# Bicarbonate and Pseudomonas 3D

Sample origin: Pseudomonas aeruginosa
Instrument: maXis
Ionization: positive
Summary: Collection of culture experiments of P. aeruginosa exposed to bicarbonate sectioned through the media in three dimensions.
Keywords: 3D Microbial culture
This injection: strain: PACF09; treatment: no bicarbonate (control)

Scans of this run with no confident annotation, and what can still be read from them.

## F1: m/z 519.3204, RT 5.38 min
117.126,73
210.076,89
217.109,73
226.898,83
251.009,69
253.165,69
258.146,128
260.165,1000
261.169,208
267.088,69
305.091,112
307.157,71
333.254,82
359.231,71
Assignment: Possibly a dimer of the ion at 260.165. Small ions: 117.126 C7H17O+.

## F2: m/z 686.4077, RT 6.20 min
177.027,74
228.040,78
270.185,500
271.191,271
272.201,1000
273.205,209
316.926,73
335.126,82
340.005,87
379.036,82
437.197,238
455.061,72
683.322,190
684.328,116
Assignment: Formula candidates: C42H56NO7+ (68% of fragment height).

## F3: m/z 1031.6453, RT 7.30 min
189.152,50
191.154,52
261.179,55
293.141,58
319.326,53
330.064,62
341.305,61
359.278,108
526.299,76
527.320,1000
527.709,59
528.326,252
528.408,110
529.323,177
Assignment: Ion formula probably C52H96NaO18+. This ion alone may not settle the call. Some main peaks are unassigned, so the spectrum may be mixed.
